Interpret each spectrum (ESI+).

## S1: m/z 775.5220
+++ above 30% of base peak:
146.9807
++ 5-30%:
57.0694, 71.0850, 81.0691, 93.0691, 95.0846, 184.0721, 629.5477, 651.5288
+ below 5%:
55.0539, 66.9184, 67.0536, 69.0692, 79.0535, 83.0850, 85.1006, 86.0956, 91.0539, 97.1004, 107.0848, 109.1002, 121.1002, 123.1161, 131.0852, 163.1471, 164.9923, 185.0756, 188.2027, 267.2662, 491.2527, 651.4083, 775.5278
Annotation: Low-mass fragments fit 95.0846 C7H11+, 93.0691 C7H9+, 81.0691 C6H9+, 71.0850 C5H11+, 57.0694 C4H9+. Elutes at 17.0 min.

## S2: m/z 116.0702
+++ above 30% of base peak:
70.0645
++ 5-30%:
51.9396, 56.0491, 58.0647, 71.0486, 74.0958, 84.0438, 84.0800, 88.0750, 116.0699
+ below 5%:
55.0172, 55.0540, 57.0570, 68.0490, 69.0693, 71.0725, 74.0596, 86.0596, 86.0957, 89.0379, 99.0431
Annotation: [M+H]+ of C5H9NO2; best candidate, uncertain: Proline, O=C(O)C1CCCN1. Estimated probability 0.68. Elutes at 17.0 min.
Assigned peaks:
- 56.0491 C3H6N+ (loss of C2H4O2)
- 58.0647 C3H8N+ (loss of C2H2O2)
- 70.0645 C4H8N+ (loss of CH2O2)
- 71.0486 C4H7O+ (loss of CH3NO)
- 84.0438 C4H6NO+ (loss of CH4O)
- 88.0750 C4H10NO+ (loss of CO)
- 116.0699 precursor
Chance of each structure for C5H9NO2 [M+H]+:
- 0.68 Proline, O=C(O)C1CCCN1
- 0.32 none of these

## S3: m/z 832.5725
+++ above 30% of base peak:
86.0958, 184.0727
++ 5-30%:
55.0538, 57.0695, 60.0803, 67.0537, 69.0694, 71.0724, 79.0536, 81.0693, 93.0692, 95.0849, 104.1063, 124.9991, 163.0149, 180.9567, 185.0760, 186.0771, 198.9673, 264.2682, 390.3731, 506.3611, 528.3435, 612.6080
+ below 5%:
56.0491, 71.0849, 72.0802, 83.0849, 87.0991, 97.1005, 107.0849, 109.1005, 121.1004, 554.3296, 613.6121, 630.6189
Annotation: Low-mass fragments fit 104.1063 C5H14NO+, 95.0849 C7H11+, 93.0692 C7H9+, 86.0958 C5H12N+, 81.0693 C6H9+, 79.0536 C6H7+, 69.0694 C5H9+, 67.0537 C5H7+, 60.0803 C3H10N+, 57.0695 C4H9+, 55.0538 C4H7+. Possible markers: 104.1063 (choline). Elutes at 17.0 min.

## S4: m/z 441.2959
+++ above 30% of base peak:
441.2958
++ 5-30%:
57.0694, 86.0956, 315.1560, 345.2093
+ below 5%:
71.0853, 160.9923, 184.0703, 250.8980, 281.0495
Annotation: Low-mass fragments fit 86.0956 C5H12N+, 71.0853 C5H11+, 57.0694 C4H9+. Possible markers: 86.0956 (leucine or isoleucine immonium). Elutes at 17.0 min.

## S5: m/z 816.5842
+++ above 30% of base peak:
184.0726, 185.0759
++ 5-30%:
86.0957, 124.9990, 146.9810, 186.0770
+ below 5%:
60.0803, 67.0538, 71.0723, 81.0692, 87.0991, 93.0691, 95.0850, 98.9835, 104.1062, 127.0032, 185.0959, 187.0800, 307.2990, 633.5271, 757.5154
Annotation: Best ion formula, uncertain: C46H84NNaO7P+. Likely class: Glycerophospholipids. Estimated probability 0.57. Elutes at 17.0 min.
Assigned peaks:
- 60.0803 C3H10N+
- 86.0957 C5H12N+
- 146.9810 C2H5NaO4P+

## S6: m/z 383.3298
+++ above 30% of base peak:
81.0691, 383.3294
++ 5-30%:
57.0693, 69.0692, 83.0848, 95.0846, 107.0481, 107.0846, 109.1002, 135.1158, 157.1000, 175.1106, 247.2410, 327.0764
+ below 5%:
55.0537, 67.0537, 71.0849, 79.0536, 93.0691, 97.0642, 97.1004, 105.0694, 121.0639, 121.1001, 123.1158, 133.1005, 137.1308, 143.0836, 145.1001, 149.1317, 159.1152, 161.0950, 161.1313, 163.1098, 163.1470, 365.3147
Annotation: Tentatively 3,5-cholestadien-7-one, CC(C)CCCC(C)C1CCC2C3C(=O)C=C4C=CCCC4(C)C3CCC12C or a related isomer (C27H42O, [M+H]+). Likely class: Steroids and steroid derivatives. Estimated probability 0.51. Elutes at 17.0 min.
Assigned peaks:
- 55.0537 C4H7+
- 57.0693 C4H9+
- 67.0537 C5H7+
- 69.0692 C5H9+
- 71.0849 C5H11+
- 79.0536 C6H7+
- 81.0691 C6H9+
- 83.0848 C6H11+
- 93.0691 C7H9+
- 95.0846 C7H11+
- 97.0642 C6H9O+
- 97.1004 C7H13+
- 105.0694 C8H9+
- 107.0481 C7H7O+
- 107.0846 C8H11+
- 109.1002 C8H13+
- 121.0639 C8H9O+
- 121.1001 C9H13+
- 123.1158 C9H15+
- 133.1005 C10H13+
- 135.1158 C10H15+
- 137.1308 C10H17+
- 143.0836 C11H11+
- 145.1001 C11H13+
- 149.1317 C11H17+
- 157.1000 C12H13+
- 159.1152 C12H15+
- 161.0950 C11H13O+
- 161.1313 C12H17+
- 163.1098 C11H15O+
- 163.1470 C12H19+
- 175.1106 C12H15O+
- 247.2410 C18H31+ (loss of C9H12O)
- 383.3294 precursor
Chance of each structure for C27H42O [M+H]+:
- 0.41 3,5-cholestadien-7-one, CC(C)CCCC(C)C1CCC2C3C(=O)C=C4C=CCCC4(C)C3CCC12C
- 0.20 CC(C)CCCC(C)C1CCC2C3=CC=C4CC(=O)CCC4(C)C3CCC21C
- 0.06 CC(C)CCCC(C)C1CCC2C3=CC(=O)C4CC=CCC4(C)C3CCC21C
- 0.33 none of these

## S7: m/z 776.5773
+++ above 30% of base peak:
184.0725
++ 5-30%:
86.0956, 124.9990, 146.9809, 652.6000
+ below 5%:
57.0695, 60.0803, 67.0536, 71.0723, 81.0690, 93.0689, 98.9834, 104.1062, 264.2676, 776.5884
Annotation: Ion C42H83NO9P+, likely [M+H]+ of C42H82NO9P; structure open. Estimated probability 0.83. Elutes at 17.0 min.
Assigned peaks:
- 86.0956 C5H12N+
- 124.9990 C2H6O4P+
- 184.0725 C5H15NO4P+

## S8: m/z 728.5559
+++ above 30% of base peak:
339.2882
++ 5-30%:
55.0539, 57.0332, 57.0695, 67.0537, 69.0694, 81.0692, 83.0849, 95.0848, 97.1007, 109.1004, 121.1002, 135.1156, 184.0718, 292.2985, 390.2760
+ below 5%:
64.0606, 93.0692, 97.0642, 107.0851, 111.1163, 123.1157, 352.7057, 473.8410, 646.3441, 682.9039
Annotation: Composition C41H79NO7P+; not identified further. Elutes at 17.0 min.

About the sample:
Organism: Homo sapiens
MS platform: Orbitrap Fusion Lumos
Run details: material: plasma (NIST RM 8231 suite); group: suite 3 material C; extract: cold ethanol protein precipitation; method: C18 HSS T3, positive mode
Title: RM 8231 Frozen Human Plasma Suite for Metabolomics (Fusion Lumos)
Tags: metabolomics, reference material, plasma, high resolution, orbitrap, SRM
